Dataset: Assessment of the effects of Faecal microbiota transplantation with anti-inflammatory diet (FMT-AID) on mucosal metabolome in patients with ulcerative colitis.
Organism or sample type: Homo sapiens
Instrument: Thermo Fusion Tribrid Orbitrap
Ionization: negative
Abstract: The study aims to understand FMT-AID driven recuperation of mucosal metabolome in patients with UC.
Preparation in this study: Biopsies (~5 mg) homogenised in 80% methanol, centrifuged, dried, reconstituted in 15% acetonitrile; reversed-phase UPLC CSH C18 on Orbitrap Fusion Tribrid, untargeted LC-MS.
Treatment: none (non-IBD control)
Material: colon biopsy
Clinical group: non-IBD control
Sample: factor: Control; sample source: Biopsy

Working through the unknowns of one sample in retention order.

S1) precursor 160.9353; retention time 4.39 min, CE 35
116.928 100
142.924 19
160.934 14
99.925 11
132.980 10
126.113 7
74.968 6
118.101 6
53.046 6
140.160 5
Likely inorganic or metal-containing ion. Estimated probability 0.80.

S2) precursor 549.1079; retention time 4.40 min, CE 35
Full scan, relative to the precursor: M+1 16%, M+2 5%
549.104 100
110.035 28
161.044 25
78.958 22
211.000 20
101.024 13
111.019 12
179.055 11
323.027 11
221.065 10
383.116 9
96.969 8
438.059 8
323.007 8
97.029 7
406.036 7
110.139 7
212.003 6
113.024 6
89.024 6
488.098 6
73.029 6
[M-H]- of C18H24N5O13P; a weak lead is Nc1ccn(C2OC(CO)C(OP(=O)(O)OCC3OC(n4ccc(=O)[nH]c4=O)C(O)C3O)C2O)c(=O)n1 or something close to it. Class: Pyrimidine nucleotides. The selected precursor is its M+1 isotope peak. Estimated probability 0.52.

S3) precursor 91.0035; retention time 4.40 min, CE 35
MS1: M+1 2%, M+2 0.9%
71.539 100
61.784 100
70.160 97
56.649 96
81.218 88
Likely inorganic or metal-containing ion. This scan alone may not settle the call. Estimated probability 0.77.

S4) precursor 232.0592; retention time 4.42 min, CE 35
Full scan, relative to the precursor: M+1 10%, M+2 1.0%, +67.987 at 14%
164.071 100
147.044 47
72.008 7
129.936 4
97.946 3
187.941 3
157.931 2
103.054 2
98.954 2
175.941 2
[M-H+HCOONa]- of C9H11NO2, probably Phenylalanine, NC(Cc1ccccc1)C(=O)O. Another ion of the same compound would help confirm this. Estimated probability 0.89.
Peaks:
- 72.008 = C2H2NO2-
- 147.044 = C9H7O2- (loss of CH4NNaO2)
- 164.071 = C9H10NO2- (loss of CHNaO2)

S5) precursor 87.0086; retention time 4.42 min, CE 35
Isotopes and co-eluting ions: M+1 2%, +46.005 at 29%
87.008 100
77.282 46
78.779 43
Composition C3H3O3-; not identified further. Possibly formed in the source.

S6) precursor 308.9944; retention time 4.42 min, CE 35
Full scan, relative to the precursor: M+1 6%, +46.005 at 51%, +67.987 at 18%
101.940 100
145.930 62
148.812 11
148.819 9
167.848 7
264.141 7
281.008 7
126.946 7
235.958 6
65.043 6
Likely inorganic or metal-containing ion. This scan alone may not settle the call. Estimated probability 0.78.

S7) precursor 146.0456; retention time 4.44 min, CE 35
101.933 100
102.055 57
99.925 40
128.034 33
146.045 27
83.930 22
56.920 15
Precursor loses H2O to 128.034, CO2 to 102.055. No confident formula. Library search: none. The spectrum may be mixed.

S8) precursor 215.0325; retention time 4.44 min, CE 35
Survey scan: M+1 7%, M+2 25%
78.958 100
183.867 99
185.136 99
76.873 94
Ion C5H12O7P-, likely [M-H]- of C5H13O7P; structure open. Much of the strong signal is not assigned to this ion.

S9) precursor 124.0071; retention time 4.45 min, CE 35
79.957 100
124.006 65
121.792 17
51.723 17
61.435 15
Ion C2H6NO3S-, likely [M-H]- of C2H7NO3S; structure open. This scan alone may not settle the call. Estimated probability 0.90.
Chance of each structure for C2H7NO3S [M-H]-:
- Taurine, NCCS(=O)(=O)O: 46%
- dimethylsulfamic acid, CN(C)S(=O)(=O)O: 3%
- ethylsulfamic acid, CCNS(=O)(=O)O: 3%
- none of these: 48%

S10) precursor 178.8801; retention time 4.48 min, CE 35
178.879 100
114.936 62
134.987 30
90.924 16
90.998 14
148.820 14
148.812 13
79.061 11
Likely inorganic or metal-containing ion. Estimated probability 0.80. The spectrum may be mixed.

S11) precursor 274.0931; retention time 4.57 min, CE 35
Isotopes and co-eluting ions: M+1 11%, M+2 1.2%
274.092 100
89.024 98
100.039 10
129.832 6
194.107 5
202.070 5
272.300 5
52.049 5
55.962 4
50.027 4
Tentatively CC(O)=NC1C2OCC(O2)C(O)C1OC(C)C(=O)O (C11H17NO7, [M-H]-). Estimated probability 0.60.
Chance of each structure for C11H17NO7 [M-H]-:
- CC(O)=NC1C2OCC(O2)C(O)C1OC(C)C(=O)O: 60%
- CC(=O)NC1C2COC(O2)C(O)C1OC(C)C(=O)O: 6%
- none of these: 34%
Peaks:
- 89.024 = C3H5O3-
- 100.039 = C4H6NO2-
- 202.070 = C8H12NO5- (loss of C3H4O2)
- 274.092 = C11H16NO7- (precursor)

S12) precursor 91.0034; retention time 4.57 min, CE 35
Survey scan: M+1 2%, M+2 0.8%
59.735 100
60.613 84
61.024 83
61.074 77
Likely inorganic or metal-containing ion. This scan alone may not settle the call. Estimated probability 0.75.

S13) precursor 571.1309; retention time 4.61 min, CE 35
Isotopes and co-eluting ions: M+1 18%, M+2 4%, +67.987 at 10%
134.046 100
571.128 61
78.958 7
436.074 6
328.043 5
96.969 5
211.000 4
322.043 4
[M-H]- of C19H25N8O11P; a weak lead is Nc1ccn(C2OC(COP(=O)(O)OC3C(CO)OC(n4cnc5c(N)ncnc54)C3O)C(O)C2O)c(=O)n1 or something close to it. Estimated probability 0.52.
Chance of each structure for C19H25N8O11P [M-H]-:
- Nc1ccn(C2OC(COP(=O)(O)OC3C(CO)OC(n4cnc5c(N)ncnc54)C3O)C(O)C2O)c(=O)n1: 28%
- CpA, Nc1ccn(C2OC(CO)C(OP(=O)(O)OCC3OC(n4cnc5c(N)ncnc54)C(O)C3O)C2O)c(=O)n1: 20%
- Nc1ccn(C2OC(CO)C(O)C2OP(=O)(O)OCC2OC(n3cnc4c(N)ncnc43)C(O)C2O)c(=O)n1: 13%
- Nc1ccn(C2OC(COP(=O)(O)OC3C(O)C(CO)OC3n3cnc4c(N)ncnc43)C(O)C2O)c(=O)n1: 7%
- none of these: 32%
Peaks:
- 78.958 = O3P-
- 96.969 = H2O4P-
- 134.046 = C5H4N5-
- 211.000 = C5H8O7P-
- 571.128 = C19H24N8O11P- (precursor)

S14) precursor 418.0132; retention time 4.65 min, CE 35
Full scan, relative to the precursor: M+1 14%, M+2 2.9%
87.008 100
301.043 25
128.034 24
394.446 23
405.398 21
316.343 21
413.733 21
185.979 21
Tentatively Belzutifan, CS(=O)(=O)c1ccc(Oc2cc(F)cc(C#N)c2)c2c1C(O)C(F)C2F (C17H12F3NO4S, [M+Cl]-). Estimated probability 0.52.
Peaks:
- 87.008 = C3H3O3-
- 301.043 = C14H12ClF2O3-

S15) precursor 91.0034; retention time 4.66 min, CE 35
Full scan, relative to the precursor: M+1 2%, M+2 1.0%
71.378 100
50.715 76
Likely inorganic or metal-containing ion. This scan alone may not settle the call. Estimated probability 0.71.

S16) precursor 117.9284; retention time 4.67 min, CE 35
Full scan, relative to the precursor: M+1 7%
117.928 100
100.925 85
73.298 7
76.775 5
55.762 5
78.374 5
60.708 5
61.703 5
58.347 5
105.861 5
Likely inorganic or metal-containing ion. This scan alone may not settle the call. Estimated probability 0.78.

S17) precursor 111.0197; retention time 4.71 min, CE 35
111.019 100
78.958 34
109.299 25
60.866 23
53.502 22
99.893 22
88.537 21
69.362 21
Composition C4H3N2O2-; not identified further. Possibly formed in the source. Much of the strong signal is not assigned to this ion.

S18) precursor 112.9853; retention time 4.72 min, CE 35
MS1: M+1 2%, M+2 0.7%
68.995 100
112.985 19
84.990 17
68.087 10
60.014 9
Ion formula probably C2F3O2-. Estimated probability 0.54.
Chance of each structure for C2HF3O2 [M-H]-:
- Trifluoroacetic acid, O=C(O)C(F)(F)F: 41%
- none of these: 59%
Peaks:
- 68.995 = CF3- (loss of CO2)
- 84.990 = CF3O- (loss of CO)
- 112.985 = C2F3O2- (precursor)

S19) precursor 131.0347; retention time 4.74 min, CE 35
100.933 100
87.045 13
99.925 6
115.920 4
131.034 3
Ion formula probably C5H7O4-. This scan alone may not settle the call. Much of the strong signal is not assigned to this ion. The spectrum may be mixed.

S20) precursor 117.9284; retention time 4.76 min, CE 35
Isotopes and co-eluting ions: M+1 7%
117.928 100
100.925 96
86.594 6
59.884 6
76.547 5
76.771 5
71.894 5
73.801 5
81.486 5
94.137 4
Likely inorganic or metal-containing ion. This scan alone may not settle the call. Estimated probability 0.78.

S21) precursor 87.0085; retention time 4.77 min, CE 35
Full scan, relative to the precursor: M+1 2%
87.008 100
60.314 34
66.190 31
Ion formula probably C3H3O3-. This scan alone may not settle the call.

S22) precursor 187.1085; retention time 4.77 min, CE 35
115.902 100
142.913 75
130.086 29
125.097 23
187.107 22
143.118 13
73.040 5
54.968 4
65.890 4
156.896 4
Ion C8H15N2O3-, likely [M-H]- of C8H16N2O3; structure open. Much of the strong signal is not assigned to this ion. The spectrum may be mixed.
